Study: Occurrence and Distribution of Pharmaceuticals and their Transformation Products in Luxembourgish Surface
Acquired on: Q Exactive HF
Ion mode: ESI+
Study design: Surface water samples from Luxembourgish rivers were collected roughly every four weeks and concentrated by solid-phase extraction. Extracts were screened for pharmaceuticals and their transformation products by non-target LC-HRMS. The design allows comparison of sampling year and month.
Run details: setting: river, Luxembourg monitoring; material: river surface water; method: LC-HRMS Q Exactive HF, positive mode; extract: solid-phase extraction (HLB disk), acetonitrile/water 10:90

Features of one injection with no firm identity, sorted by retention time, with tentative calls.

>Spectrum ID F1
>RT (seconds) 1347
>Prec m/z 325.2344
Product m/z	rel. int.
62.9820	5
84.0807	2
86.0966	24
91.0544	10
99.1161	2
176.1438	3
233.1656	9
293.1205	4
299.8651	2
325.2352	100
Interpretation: Fragments with one fitting formula: 91.0544 C7H7+, 86.0966 C5H12N+, 84.0807 C5H10N+. Often a marker: 91.0544 (benzyl or tropylium), 86.0966 (leucine or isoleucine immonium); isomers are possible.

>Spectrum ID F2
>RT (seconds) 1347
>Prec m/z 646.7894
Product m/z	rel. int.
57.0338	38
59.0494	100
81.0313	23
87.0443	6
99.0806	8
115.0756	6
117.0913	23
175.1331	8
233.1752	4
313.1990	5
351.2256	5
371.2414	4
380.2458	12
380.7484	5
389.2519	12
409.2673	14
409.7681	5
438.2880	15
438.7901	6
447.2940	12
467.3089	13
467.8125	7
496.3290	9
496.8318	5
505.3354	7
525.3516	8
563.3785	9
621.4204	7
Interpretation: Fragments with one fitting formula: 117.0913 C6H13O2+, 115.0756 C6H11O2+, 99.0806 C6H11O+, 87.0443 C4H7O2+, 59.0494 C3H7O+, 57.0338 C3H5O+.

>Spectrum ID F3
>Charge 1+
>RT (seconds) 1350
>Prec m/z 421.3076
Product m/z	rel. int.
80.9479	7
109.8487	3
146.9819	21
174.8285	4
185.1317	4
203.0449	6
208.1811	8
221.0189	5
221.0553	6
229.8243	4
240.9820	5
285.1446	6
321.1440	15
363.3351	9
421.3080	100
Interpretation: The ion is C27H42NaO2+. This ion alone may not settle the call.

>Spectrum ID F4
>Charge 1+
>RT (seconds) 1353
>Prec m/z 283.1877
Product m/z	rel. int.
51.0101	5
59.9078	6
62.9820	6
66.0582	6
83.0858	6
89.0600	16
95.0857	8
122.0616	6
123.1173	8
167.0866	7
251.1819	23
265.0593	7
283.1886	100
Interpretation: Fragments with one fitting formula: 89.0600 C4H9O2+, 83.0858 C6H11+. Often a marker: 89.0600 (polyethylene glycol unit); isomers are possible.

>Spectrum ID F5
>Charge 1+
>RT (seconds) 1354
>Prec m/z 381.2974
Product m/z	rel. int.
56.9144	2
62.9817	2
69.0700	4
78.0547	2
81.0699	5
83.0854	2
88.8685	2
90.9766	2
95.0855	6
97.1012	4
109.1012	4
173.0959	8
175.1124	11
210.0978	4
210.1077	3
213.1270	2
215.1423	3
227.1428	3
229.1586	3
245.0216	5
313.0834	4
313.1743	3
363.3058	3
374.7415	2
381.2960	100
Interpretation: Fragments with one fitting formula: 109.1012 C8H13+, 97.1012 C7H13+, 95.0855 C7H11+, 83.0854 C6H11+, 81.0699 C6H9+, 78.0547 C2H8NO2+, 69.0700 C5H9+.

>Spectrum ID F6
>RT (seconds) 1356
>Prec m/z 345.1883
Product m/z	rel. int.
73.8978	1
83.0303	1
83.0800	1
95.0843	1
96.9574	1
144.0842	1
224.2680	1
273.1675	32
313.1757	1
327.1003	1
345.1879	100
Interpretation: C15H30NaO7+; most likely C15H30O7 as [M+Na]+. No structure assigned. A better scan would help confirm this. (p = 0.89).
Possible structures for C15H30O7 [M+Na]+ (probability): CCCCOCCOCCOCCOCCOCCC(=O)O 0.09 | CC(O)COC(C)COC(C)COC(C)COCCC(=O)O 0.09 | CC(O)COC(C)COC(C)COC(C)COC(C)C(=O)O (in silico) 0.06 | other 0.76
Annotated peaks: m/z 273.1675 C12H26NaO5+ (loss of C3H4O2) | m/z 345.1879 C15H30NaO7+ (precursor)

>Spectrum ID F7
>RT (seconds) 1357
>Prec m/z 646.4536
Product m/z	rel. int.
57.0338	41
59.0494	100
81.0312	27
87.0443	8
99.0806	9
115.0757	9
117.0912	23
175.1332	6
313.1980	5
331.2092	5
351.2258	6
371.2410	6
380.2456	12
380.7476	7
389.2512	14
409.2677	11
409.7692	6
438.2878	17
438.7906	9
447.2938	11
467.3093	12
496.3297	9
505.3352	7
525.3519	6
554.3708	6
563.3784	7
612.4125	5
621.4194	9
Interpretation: Fragments with one fitting formula: 117.0912 C6H13O2+, 115.0757 C6H11O2+, 99.0806 C6H11O+, 87.0443 C4H7O2+, 59.0494 C3H7O+, 57.0338 C3H5O+.

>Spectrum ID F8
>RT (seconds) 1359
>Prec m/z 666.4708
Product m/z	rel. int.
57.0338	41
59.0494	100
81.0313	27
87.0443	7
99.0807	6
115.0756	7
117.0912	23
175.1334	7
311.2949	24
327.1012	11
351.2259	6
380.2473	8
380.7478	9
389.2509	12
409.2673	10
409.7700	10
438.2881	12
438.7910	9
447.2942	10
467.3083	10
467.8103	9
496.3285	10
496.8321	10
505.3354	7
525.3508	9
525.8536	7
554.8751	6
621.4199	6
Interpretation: Fragments with one fitting formula: 117.0912 C6H13O2+, 115.0756 C6H11O2+, 99.0807 C6H11O+, 87.0443 C4H7O2+, 59.0494 C3H7O+, 57.0338 C3H5O+.
